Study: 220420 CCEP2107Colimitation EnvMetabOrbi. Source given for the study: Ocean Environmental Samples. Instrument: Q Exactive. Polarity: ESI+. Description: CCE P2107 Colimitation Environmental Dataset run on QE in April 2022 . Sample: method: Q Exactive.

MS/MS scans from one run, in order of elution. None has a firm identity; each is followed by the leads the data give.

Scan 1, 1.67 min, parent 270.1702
89.060|4 103.039|5[C4H7O3+] 154.123|7[C9H16NO+] 172.133|35[C9H18NO2+ (C5H6O2 lost)] 208.097|4[C11H14NO3+ (C3H10O lost)] 225.124|14 252.132|4 252.161|20[C14H22NO3+ (H2O lost)] 253.120|10 270.171|100[C14H24NO4+ precursor]
Best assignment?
Ion C14H24NO4+, likely [M+H]+ of C14H23NO4; structure open.

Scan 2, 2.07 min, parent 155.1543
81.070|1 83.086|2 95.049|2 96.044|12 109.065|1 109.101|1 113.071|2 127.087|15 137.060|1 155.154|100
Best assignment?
Small ions: 83.086 C6H11+. Formula: undetermined. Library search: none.

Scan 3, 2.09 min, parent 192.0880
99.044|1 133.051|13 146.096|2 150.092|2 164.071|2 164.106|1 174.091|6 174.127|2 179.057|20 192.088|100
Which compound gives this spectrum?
Ion C8H10N5O+, likely [M+H]+ of C8H9N5O; structure open.

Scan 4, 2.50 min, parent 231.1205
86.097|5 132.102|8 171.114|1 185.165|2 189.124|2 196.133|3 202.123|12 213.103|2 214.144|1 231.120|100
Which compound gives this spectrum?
Small ions: 171.114 C8H15N2O2+, 86.097 C5H12N+. Commonly read as 86.097 (leucine or isoleucine immonium), though other structures fit. Formula: undetermined. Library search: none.

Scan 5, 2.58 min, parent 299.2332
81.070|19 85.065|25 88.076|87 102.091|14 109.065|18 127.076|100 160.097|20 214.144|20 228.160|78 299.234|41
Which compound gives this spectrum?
Tentative formulas, best first: C16H31N2O3+, score 0.71. The first would be C16H30N2O3 as [M+H]+. If C16H31N2O3+: fragments: 228.160 C12H22NO3+, 214.144 C11H20NO3+, 160.097 C7H14NO3+, 127.076 C7H11O2+, 109.065 C7H9O+, 102.091 C5H12NO+, 88.076 C4H10NO+, 85.065 C5H9O+, 81.070 C6H9+. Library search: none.

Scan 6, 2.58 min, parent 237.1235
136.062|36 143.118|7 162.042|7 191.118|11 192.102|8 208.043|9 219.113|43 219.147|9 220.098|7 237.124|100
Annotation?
Ion formula probably C12H17N2O3+.

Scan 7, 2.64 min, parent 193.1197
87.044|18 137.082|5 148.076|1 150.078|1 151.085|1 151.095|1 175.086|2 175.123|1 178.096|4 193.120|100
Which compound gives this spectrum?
Ion formula probably C8H13N6+. A better scan would help confirm this.

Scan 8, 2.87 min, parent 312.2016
87.044|6[C4H7O2+] 89.060|10[C4H9O2+] 103.039|100[C4H7O3+] 133.086|7[C6H13O3+] 147.066|10[C6H11O4+] 163.097|7[C7H15O4+] 191.092|9 267.144|32[C11H23O7+ (C2H7N lost)] 294.171|7 295.128|14
What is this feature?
Ion formula probably C13H30NO7+.

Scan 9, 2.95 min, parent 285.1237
87.044|2[C4H7O2+] 89.060|4 90.063|2 103.039|27[C4H7O3+] 104.042|14 239.118|2[C15H15N2O+ (CH2O2 lost)] 240.121|2 268.118|3 268.148|5 285.124|100[C16H17N2O3+ precursor]
Annotation?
Ion formula probably C16H17N2O3+.

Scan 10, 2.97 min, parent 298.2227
87.044|14[C4H7O2+] 89.060|100[C4H9O2+] 103.039|37[C4H7O3+] 133.086|48[C6H13O3+] 151.097|11[C6H15O4+] 177.112|26 186.113|12 253.165|76[C11H25O6+ (C2H7N lost)] 280.191|14 281.150|18
Which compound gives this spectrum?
Ion C13H32NO6+, likely [M+NH4]+ of C13H28O6; structure open. Class: Organooxygen compounds.

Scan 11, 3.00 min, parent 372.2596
87.044|13[C4H7O2+] 89.060|100[C4H9O2+] 103.039|62[C4H7O3+] 133.086|84[C6H13O3+] 172.097|13[C8H14NO3+] 177.113|18[C8H17O4+] 319.118|14 327.201|69[C14H31O8+ (C2H7N lost)] 337.129|19 355.137|16
Annotation?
Ion C16H38NO8+, likely [M+NH4]+ of C16H34O8; structure open.
Chance of each structure for C16H34O8 [M+NH4]+: CCOCCOCCOCCOCCOCCOCCOCCO, p=13% | something else, p=87%

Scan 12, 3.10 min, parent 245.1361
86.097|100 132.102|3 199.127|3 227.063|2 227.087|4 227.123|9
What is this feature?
Small ions: 86.097 C5H12N+. Commonly read as 86.097 (leucine or isoleucine immonium), though other structures fit. Formula: undetermined. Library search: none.

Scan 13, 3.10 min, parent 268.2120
81.070|18[C6H9+] 87.044|14[C4H7O2+] 89.060|79[C4H9O2+] 99.081|22[C6H11O+] 103.039|54[C4H7O3+] 104.042|33 143.107|43[C8H15O2+] 147.102|17[C7H15O3+] 205.143|15[C10H21O4+ (C2H9NO lost)] 223.154|100[C10H23O5+ (C2H7N lost)]
What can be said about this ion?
Ion C12H30NO5+, likely [M+NH4]+ of C12H26O5; structure open.

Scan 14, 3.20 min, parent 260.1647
109.065|9[C7H9O+] 141.091|11[C8H13O2+] 149.096|18[C10H13O+] 151.112|4[C10H15O+] 163.112|4[C11H15O+ (C5H7NO lost)] 189.128|7[C13H17O+ (C3H5NO lost)] 207.138|23[C13H19O2+ (C3H3N lost)] 225.149|45 243.159|19 260.165|100[C16H22NO2+ precursor]
What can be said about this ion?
The ion is C16H22NO2+.

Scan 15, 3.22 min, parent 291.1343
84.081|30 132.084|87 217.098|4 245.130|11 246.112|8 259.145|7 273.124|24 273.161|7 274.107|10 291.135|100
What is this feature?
Ion formula probably C15H19N2O4+.
